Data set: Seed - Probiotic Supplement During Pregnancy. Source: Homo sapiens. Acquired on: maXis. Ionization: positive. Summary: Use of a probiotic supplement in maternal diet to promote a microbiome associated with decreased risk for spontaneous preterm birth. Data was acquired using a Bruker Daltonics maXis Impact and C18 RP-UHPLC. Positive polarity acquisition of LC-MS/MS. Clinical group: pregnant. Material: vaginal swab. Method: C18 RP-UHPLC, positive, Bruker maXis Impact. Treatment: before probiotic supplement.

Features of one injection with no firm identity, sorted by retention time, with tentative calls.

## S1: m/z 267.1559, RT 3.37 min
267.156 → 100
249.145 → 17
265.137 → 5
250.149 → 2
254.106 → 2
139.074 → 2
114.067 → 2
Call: [M+Na]+ of C13H24O4; a weak lead is Brassylic acid, O=C(O)CCCCCCCCCCCC(=O)O or something close to it. (p = 0.54).
Structure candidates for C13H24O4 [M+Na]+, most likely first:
- Brassylic acid, O=C(O)CCCCCCCCCCCC(=O)O 0.40
- 7-Megastigmene-3,5,6,9-tetraol, CC(O)C=CC1(O)C(C)(C)CC(O)CC1(C)O 0.03
- other 0.57
Peak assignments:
- 267.156 C13H24NaO4+ precursor
- 249.145 C13H22NaO3+ loss of H2O
- 139.074 C8H11O2+

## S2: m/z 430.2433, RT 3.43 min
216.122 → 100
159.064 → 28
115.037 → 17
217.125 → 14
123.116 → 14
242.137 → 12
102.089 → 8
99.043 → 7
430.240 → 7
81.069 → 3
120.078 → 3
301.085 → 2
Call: Likely COC(=O)CCC(=O)OCCN1C(C)(C)CC(OC(=O)CCC(=O)OC)CC1(C)C (C21H35NO8, [M+H]+). (p = 0.78).
Structure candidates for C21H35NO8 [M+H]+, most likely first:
- COC(=O)CCC(=O)OCCN1C(C)(C)CC(OC(=O)CCC(=O)OC)CC1(C)C 0.78
- other 0.22
Peak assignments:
- 430.240 C21H36NO8+ precursor
- 242.137 C12H20NO4+
- 216.122 C10H18NO4+
- 159.064 C7H11O4+ (*CCOC(=O)CCC(=O)OC)
- 123.116 C9H15+
- 115.037 C5H7O3+ (*C(=O)CCC(=O)OC)
- 102.089 C5H12NO+
- 99.043 C5H7O2+

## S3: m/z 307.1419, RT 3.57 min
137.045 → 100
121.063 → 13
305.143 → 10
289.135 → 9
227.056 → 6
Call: Tentative formulas, best first: C14H19N4O4+ (score 0.10, explains 72%).
